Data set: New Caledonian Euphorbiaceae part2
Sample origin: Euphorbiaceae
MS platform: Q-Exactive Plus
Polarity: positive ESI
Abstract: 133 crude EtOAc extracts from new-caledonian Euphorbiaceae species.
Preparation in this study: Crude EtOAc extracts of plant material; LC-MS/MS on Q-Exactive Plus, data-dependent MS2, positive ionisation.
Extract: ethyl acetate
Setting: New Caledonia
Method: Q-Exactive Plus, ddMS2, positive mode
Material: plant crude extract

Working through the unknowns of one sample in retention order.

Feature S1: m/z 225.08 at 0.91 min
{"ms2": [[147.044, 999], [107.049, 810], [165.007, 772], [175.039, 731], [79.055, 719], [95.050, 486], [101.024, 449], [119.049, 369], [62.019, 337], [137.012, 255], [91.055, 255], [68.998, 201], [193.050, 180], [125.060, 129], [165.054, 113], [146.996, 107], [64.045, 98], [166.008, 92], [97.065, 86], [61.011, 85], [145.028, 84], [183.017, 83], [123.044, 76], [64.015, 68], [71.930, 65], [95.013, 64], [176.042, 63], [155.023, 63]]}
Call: Low-mass fragments fit 107.049 C7H7O+, 97.065 C6H9O+, 95.050 C6H7O+, 91.055 C7H7+, 79.055 C6H7+. Possible markers: 91.055 (benzyl or tropylium).

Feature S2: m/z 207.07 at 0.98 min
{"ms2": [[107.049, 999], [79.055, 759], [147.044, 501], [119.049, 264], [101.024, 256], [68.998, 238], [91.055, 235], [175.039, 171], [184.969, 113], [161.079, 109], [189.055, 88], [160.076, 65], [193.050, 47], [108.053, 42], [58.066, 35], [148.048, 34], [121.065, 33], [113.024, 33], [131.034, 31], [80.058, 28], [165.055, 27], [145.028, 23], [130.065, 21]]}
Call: Low-mass fragments fit 101.024 C4H5O3+, 91.055 C7H7+, 79.055 C6H7+. Possible markers: 91.055 (benzyl or tropylium).

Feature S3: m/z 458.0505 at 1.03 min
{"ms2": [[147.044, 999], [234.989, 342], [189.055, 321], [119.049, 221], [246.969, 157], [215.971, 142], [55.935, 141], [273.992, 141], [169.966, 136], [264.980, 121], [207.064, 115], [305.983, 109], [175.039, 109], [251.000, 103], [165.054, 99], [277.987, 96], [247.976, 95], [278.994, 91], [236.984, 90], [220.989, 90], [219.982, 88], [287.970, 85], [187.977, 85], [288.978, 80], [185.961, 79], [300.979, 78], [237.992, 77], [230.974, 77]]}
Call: Not annotated.
